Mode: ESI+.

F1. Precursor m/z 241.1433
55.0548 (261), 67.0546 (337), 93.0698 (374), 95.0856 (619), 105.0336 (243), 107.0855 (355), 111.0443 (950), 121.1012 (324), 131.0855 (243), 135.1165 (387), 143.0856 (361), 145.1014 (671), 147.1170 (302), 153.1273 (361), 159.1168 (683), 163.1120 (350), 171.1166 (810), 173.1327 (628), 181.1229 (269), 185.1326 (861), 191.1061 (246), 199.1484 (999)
C13H21O4+; most likely C13H20O4 as [M+H]+. No structure assigned. Confidence 0.91. tR 4.3 min.
Peak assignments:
55.0548: C4H7+
67.0546: C5H7+
93.0698: C7H9+
95.0856: C7H11+
105.0336: C7H5O+
107.0855: C8H11+
111.0443: C6H7O2+
121.1012: C9H13+
131.0855: C10H11+
135.1165: C10H15+
143.0856: C11H11+ (C2H10O4 lost)
145.1014: C11H13+ (C2H8O4 lost)
147.1170: C11H15+ (C2H6O4 lost)
153.1273: C10H17O+ (C3H4O3 lost)
159.1168: C12H15+ (CH6O4 lost)
163.1120: C11H15O+ (C2H6O3 lost)
181.1229: C11H17O2+ (C2H4O2 lost)
191.1061: C12H15O2+ (CH6O2 lost)

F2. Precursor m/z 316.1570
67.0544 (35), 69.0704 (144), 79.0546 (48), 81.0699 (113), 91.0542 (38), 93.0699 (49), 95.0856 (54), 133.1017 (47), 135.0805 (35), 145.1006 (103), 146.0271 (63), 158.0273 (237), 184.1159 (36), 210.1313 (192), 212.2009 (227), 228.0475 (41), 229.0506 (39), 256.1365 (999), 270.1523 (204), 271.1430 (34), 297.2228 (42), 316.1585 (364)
Ion formula probably C15H26NO4S+. This scan alone may not settle the call. Confidence 0.74. tR 4.2 min.
Peak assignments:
69.0704: C5H9+
79.0546: C6H7+
81.0699: C6H9+
93.0699: C7H9+
95.0856: C7H11+
133.1017: C10H13+
145.1006: C11H13+
146.0271: C5H8NO2S+
158.0273: C6H8NO2S+
210.1313: C12H20NS+
212.2009: C13H26NO+
256.1365: C13H22NO2S+ (C2H4O2 lost)
270.1523: C14H24NO2S+ (CH2O2 lost)
316.1585: C15H26NO4S+ (precursor)

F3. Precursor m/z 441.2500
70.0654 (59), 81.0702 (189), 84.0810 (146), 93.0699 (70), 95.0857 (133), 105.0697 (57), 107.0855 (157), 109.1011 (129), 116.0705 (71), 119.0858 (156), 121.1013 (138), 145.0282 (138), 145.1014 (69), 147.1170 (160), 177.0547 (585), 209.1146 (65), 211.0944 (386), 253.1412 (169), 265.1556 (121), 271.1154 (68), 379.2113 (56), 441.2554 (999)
Tentative formulas, best first: C24H33N4O4+, score 0.29. Fragments with one fitting formula: 147.1170 C11H15+, 145.1014 C11H13+, 121.1013 C9H13+, 119.0858 C9H11+, 116.0705 C5H10NO2+, 109.1011 C8H13+, 107.0855 C8H11+, 105.0697 C8H9+, 95.0857 C7H11+, 93.0699 C7H9+, 84.0810 C5H10N+, 81.0702 C6H9+, 70.0654 C4H8N+. tR 4.2 min.

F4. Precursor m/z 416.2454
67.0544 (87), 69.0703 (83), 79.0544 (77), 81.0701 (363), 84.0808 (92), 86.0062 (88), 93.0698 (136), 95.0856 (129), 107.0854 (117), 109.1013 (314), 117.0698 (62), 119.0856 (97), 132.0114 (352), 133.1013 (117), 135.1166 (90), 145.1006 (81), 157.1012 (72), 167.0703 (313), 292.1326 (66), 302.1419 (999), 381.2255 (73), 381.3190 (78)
Ion formula probably C21H38NO5S+. This scan alone may not settle the call. Confidence 0.86. tR 4.4 min.
Peak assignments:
67.0544: C5H7+
69.0703: C5H9+
79.0544: C6H7+
81.0701: C6H9+
84.0808: C5H10N+
86.0062: C3H4NS+
93.0698: C7H9+
95.0856: C7H11+
107.0854: C8H11+
109.1013: C8H13+
117.0698: C9H9+
119.0856: C9H11+
132.0114: C4H6NO2S+
133.1013: C10H13+
135.1166: C10H15+
145.1006: C11H13+
157.1012: C12H13+
167.0703: C9H11O3+
302.1419: C14H24NO4S+

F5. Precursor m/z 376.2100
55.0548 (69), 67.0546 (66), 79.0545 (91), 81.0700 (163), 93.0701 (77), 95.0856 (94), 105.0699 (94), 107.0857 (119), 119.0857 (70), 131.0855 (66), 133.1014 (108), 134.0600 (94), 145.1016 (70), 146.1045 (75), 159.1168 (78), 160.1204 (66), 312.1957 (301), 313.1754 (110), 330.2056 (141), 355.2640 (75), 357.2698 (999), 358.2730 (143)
Ion formula probably C21H30NO5+. This scan alone may not settle the call. Some main peaks are unassigned, so the spectrum may be mixed. tR 4.3 min.

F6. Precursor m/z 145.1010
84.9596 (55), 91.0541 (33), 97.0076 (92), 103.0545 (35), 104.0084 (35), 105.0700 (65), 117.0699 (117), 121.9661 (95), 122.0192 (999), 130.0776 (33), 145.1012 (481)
Ion formula C11H13+; adduct and structure open. May be an in-source fragment. Some main peaks are unassigned, so the spectrum may be mixed. tR 4.4 min.

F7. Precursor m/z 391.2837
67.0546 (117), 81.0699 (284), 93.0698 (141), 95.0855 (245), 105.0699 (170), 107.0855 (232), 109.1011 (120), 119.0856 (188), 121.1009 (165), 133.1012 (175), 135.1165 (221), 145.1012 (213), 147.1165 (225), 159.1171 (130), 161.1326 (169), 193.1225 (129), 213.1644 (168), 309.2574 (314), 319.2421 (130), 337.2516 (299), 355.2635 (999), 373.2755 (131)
C24H39O4+; most likely C24H38O4 as [M+H]+. No structure assigned. Likely class: Steroids and steroid derivatives. Confidence 0.91. tR 4.3 min.
Peak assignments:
67.0546: C5H7+
81.0699: C6H9+
93.0698: C7H9+
95.0855: C7H11+
105.0699: C8H9+
107.0855: C8H11+
109.1011: C8H13+
119.0856: C9H11+
121.1009: C9H13+
133.1012: C10H13+
135.1165: C10H15+
145.1012: C11H13+
147.1165: C11H15+
159.1171: C12H15+
161.1326: C12H17+
193.1225: C12H17O2+
213.1644: C16H21+
309.2574: C23H33+ (CH6O4 lost)
319.2421: C24H31+ (H8O4 lost)
337.2516: C24H33O+ (3 H2O lost)
355.2635: C24H35O2+ (2 H2O lost)
Structure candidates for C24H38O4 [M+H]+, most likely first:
Apocholic acid, CC(CCC(=O)O)C1CCC2=C3CCC4CC(O)CCC4(C)C3CC(O)C21C 30%
CC(CCC(=O)O)C1CCC2C3CCC4CCCCC4(C)C3C(=O)C(O)C12C 8%
3beta-Hydroxy-11-oxo-5beta-cholan-24-oic Acid, CC(CCC(=O)O)C1CCC2C3CCC4CC(O)CCC4(C)C3C(=O)CC12C 6%
3a,7k-chenodeoxy-cholic-acid, CC(CCC(=O)O)C1CCC2C3C(=O)CC4CC(O)CCC4(C)C3CCC12C 4%
not listed 52%

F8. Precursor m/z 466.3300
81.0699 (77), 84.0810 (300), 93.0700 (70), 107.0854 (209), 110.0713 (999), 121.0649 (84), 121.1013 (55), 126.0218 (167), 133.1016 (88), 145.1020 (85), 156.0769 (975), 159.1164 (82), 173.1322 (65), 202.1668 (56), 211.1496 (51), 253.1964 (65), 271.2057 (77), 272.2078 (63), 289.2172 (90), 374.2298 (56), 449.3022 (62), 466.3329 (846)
Fragments with one fitting formula: 173.1322 C13H17+, 159.1164 C12H15+, 156.0769 C6H10N3O2+, 133.1016 C10H13+, 121.1013 C9H13+, 121.0649 C8H9O+, 110.0713 C5H8N3+, 107.0854 C8H11+, 93.0700 C7H9+, 84.0810 C5H10N+, 81.0699 C6H9+. tR 4.3 min.

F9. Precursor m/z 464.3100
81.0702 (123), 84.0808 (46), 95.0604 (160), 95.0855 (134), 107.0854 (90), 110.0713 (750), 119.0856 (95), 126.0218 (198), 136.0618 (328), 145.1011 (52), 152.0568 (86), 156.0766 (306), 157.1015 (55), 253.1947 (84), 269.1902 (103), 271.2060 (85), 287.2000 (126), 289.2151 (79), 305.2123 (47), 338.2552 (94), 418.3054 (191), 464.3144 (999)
Ion formula probably C25H42N3O5+. Likely class: Carboxylic acids and derivatives. This scan alone may not settle the call. Confidence 0.87. tR 4.4 min.
Peak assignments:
81.0702: C6H9+
84.0808: C5H10N+
95.0604: C5H7N2+
95.0855: C7H11+
107.0854: C8H11+
110.0713: C5H8N3+
119.0856: C9H11+
145.1011: C11H13+
156.0766: C6H10N3O2+
157.1015: C12H13+
253.1947: C19H25+
269.1902: C19H25O+
271.2060: C19H27O+
287.2000: C19H27O2+
305.2123: C19H29O3+
338.2552: C19H34N2O3+•
418.3054: C24H40N3O3+ (CH2O2 lost)
464.3144: C25H42N3O5+ (precursor)

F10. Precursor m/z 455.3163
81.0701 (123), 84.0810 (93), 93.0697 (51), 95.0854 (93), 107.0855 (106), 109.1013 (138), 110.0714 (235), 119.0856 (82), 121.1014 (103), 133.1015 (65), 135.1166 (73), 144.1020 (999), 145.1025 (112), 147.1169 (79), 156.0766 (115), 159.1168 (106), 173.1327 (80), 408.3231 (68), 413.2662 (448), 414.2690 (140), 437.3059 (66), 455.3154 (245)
Ion formula C29H43O4+; adduct and structure open. This scan alone may not settle the call. tR 4.3 min.

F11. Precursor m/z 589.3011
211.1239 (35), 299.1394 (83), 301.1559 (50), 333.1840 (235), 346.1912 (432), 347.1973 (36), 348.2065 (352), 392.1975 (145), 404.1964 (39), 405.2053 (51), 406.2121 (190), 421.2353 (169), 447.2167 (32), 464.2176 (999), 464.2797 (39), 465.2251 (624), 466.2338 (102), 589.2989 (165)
C33H41N4O6+; most likely C33H40N4O6 as [M+H]+. No structure assigned. Likely class: Tetrapyrroles and derivatives. Confidence 0.84. tR 4.3 min.
Peak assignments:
299.1394: C17H19N2O3+
301.1559: C17H21N2O3+
333.1840: C23H25O2+
346.1912: C22H24N3O+
348.2065: C22H26N3O+
392.1975: C23H26N3O3+
405.2053: C26H29O4+
406.2121: C24H28N3O3+
421.2353: C25H31N3O3+•
464.2176: C26H30N3O5+
466.2338: C26H32N3O5+
589.2989: C33H41N4O6+ (precursor)
Structure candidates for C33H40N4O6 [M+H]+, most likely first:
CC=C1C(=CC2=NC(=Cc3[nH]c(CC4NC(=O)C(CC)=C4C)c(C)c3CCC(=O)O)C(CCC(=O)O)=C2C)NC(=O)C1C (in silico) 10%
not listed 90%

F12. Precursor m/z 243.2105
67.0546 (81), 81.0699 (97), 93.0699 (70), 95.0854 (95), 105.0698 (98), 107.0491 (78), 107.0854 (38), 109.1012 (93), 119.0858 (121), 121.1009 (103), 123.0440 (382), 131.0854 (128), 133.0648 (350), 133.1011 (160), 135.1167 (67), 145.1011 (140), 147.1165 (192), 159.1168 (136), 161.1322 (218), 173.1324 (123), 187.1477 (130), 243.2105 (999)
Ion formula C18H27+; adduct and structure open. Confidence 1.00. tR 4.4 min.
Peak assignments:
67.0546: C5H7+
81.0699: C6H9+
93.0699: C7H9+
95.0854: C7H11+
105.0698: C8H9+
107.0854: C8H11+
109.1012: C8H13+
119.0858: C9H11+
121.1009: C9H13+
131.0854: C10H11+
133.1011: C10H13+
135.1167: C10H15+
145.1011: C11H13+ (C7H14 lost)
147.1165: C11H15+ (C7H12 lost)
159.1168: C12H15+ (C6H12 lost)
161.1322: C12H17+ (C6H10 lost)
173.1324: C13H17+ (C5H10 lost)
187.1477: C14H19+ (C4H8 lost)
243.2105: C18H27+ (precursor)

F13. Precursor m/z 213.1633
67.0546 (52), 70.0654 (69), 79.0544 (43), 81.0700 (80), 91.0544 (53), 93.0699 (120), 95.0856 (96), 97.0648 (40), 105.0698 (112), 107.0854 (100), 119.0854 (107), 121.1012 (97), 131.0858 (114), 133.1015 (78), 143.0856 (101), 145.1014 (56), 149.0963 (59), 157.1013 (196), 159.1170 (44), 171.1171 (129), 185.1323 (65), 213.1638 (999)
The ion at 107.0854 would be the monomer if this is a proton-bound dimer. Mass differences fit C2H4 to 185.1323, C3H6 to 171.1171, C4H8 to 157.1013, C5H8 to 145.1014. Fragments with one fitting formula: 171.1171 C13H15+, 159.1170 C12H15+, 157.1013 C12H13+, 145.1014 C11H13+, 143.0856 C11H11+, 133.1015 C10H13+, 131.0858 C10H11+, 121.1012 C9H13+, 119.0854 C9H11+, 107.0854 C8H11+, 105.0698 C8H9+, 95.0856 C7H11+, 93.0699 C7H9+, 91.0544 C7H7+, 81.0700 C6H9+, 79.0544 C6H7+, 67.0546 C5H7+. tR 4.3 min.

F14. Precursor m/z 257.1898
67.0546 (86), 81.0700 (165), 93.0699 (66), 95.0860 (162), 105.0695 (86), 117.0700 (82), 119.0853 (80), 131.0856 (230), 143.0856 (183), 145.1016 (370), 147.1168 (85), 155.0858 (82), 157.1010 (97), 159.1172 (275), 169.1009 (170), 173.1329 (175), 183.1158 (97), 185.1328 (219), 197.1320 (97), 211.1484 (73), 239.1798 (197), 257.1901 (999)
Mass differences fit H2O to 239.1798, C2H6O to 211.1484. Fragments with one fitting formula: 173.1329 C13H17+, 169.1009 C13H13+, 159.1172 C12H15+, 157.1010 C12H13+, 155.0858 C12H11+, 147.1168 C11H15+, 145.1016 C11H13+, 143.0856 C11H11+, 131.0856 C10H11+, 119.0853 C9H11+, 117.0700 C9H9+, 105.0695 C8H9+, 95.0860 C7H11+, 93.0699 C7H9+, 81.0700 C6H9+, 67.0546 C5H7+. tR 4.2 min.

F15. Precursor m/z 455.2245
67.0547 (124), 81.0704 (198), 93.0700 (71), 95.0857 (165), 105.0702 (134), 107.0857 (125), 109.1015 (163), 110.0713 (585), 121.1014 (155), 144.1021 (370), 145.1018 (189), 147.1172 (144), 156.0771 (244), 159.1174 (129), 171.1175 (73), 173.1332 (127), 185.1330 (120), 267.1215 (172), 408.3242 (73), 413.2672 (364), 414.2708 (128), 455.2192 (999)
Fragments with one fitting formula: 173.1332 C13H17+, 171.1175 C13H15+, 159.1174 C12H15+, 147.1172 C11H15+, 145.1018 C11H13+, 144.1021 C7H14NO2+, 121.1014 C9H13+, 110.0713 C5H8N3+, 109.1015 C8H13+, 107.0857 C8H11+, 105.0702 C8H9+, 95.0857 C7H11+, 93.0700 C7H9+, 81.0704 C6H9+, 67.0547 C5H7+. tR 4.4 min.

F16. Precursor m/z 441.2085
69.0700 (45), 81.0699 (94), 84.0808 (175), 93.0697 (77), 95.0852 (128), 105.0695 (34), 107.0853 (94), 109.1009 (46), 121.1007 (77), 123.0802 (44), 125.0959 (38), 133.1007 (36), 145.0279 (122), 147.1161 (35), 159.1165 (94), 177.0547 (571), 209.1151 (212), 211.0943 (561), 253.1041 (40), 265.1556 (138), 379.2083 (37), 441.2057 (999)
Fragments with one fitting formula: 159.1165 C12H15+, 133.1007 C10H13+, 125.0959 C8H13O+, 121.1007 C9H13+, 109.1009 C8H13+, 107.0853 C8H11+, 105.0695 C8H9+, 95.0852 C7H11+, 93.0697 C7H9+, 84.0808 C5H10N+, 81.0699 C6H9+, 69.0700 C5H9+. tR 4.3 min.

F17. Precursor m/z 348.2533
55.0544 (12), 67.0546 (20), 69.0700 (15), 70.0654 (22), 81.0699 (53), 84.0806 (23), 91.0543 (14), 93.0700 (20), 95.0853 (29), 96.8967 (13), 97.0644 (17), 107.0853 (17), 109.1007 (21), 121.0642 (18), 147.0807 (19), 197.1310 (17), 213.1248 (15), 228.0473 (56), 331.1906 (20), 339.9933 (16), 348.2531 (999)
Ion formula probably C21H34NO3+. Confidence 0.75. tR 4.4 min.
Peak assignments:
55.0544: C4H7+
67.0546: C5H7+
69.0700: C5H9+
70.0654: C4H8N+
81.0699: C6H9+
84.0806: C5H10N+
91.0543: C7H7+
93.0700: C7H9+
95.0853: C7H11+
97.0644: C6H9O+
107.0853: C8H11+
109.1007: C8H13+
121.0642: C8H9O+
147.0807: C10H11O+
348.2531: C21H34NO3+ (precursor)

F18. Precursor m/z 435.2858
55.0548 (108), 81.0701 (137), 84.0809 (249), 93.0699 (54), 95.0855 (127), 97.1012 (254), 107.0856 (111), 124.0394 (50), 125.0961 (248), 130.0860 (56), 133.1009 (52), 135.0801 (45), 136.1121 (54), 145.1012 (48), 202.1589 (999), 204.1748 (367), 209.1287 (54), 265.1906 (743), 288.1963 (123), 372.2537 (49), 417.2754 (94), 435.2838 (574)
Tentative formulas, best first: C24H39N2O5+, score 0.69. If C24H39N2O5+: main product ions: 417.2754 C24H37N2O4+, 372.2537 C23H34NO3+, 288.1963 C18H26NO2+, 265.1906 C15H25N2O2+, 209.1287 C11H17N2O2+, 204.1748 C14H22N+, 202.1589 C14H20N+, 145.1012 C11H13+, 136.1121 C9H14N+, 135.0801 C9H11O+, 133.1009 C10H13+, 130.0860 C6H12NO2+, 125.0961 C8H13O+, 124.0394 C6H6NO2+, 107.0856 C8H11+, 97.1012 C7H13+, 95.0855 C7H11+, 93.0699 C7H9+, 84.0809 C5H10N+, 81.0701 C6H9+, 55.0548 C4H7+. tR 4.4 min.

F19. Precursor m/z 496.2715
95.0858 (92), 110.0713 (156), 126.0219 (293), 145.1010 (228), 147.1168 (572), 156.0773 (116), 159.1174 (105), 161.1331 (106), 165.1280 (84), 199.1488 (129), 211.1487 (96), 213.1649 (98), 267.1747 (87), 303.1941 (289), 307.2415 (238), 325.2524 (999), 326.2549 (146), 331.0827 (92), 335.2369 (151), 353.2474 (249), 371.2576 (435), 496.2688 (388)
C26H42NO6S+; most likely C26H41NO6S as [M+H]+. No structure assigned. Likely class: Steroids and steroid derivatives. Confidence 0.82. tR 4.3 min.
Peak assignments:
95.0858: C7H11+
126.0219: C2H8NO3S+
145.1010: C11H13+
147.1168: C11H15+
159.1174: C12H15+
161.1331: C12H17+
165.1280: C11H17O+
199.1488: C15H19+
211.1487: C16H19+
267.1747: C19H23O+
303.1941: C19H27O3+
307.2415: C23H31+
325.2524: C23H33O+
335.2369: C24H31O+
353.2474: C24H33O2+
371.2576: C24H35O3+
496.2688: C26H42NO6S+ (precursor)

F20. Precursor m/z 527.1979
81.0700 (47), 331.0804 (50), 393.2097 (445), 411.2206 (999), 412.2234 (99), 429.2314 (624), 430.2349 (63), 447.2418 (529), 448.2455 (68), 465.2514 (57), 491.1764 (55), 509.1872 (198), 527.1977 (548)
Mass differences fit H2O to 509.1872, SO3 to 447.2418. tR 4.3 min.

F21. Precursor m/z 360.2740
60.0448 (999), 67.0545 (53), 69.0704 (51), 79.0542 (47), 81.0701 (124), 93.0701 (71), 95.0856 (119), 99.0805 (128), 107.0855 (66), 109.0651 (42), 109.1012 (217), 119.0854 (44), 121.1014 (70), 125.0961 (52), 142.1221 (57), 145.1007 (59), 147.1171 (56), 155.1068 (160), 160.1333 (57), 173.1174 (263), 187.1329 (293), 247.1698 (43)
C19H38NO5+; most likely C19H37NO5 as [M+H]+. No structure assigned. Confidence 0.78. tR 4.3 min.
Peak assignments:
60.0448: C2H6NO+
67.0545: C5H7+
69.0704: C5H9+
79.0542: C6H7+
81.0701: C6H9+
93.0701: C7H9+
95.0856: C7H11+
99.0805: C6H11O+
107.0855: C8H11+
109.0651: C7H9O+
109.1012: C8H13+
119.0854: C9H11+
121.1014: C9H13+
125.0961: C8H13O+
142.1221: C8H16NO+
145.1007: C11H13+
147.1171: C11H15+
155.1068: C9H15O2+
160.1333: C8H18NO2+
173.1174: C9H17O3+
187.1329: C10H19O3+
247.1698: C16H23O2+

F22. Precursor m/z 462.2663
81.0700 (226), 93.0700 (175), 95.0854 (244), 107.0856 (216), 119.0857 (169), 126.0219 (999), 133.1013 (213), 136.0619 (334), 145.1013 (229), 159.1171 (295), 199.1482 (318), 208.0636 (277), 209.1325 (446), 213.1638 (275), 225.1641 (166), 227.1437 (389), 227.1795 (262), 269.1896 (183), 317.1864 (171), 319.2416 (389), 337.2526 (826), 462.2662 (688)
Ion formula probably C26H40NO4S+. Confidence 0.64. tR 4.4 min.
Peak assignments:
81.0700: C6H9+
93.0700: C7H9+
95.0854: C7H11+
107.0856: C8H11+
119.0857: C9H11+
126.0219: C2H8NO3S+
133.1013: C10H13+
145.1013: C11H13+
159.1171: C12H15+
199.1482: C15H19+
208.0636: C7H14NO4S+
209.1325: C16H17+
213.1638: C16H21+
225.1641: C17H21+
227.1437: C16H19O+
227.1795: C17H23+
269.1896: C19H25O+
319.2416: C24H31+
337.2526: C24H33O+
462.2662: C26H40NO4S+ (precursor)

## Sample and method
Species: Mus musculus
MS platform: Q Exactive
Latitude and longitude as deposited: 42.06 N, 87.67 W
Treatment: BBS (control)
Strain: C57BL/6N
Extract: methanol-water (1:1)
Time: necropsy
Material: stool
Method: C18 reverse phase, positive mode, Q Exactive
Sleep: ad libitum
Dataset: ONR Primary - Stool
Accession: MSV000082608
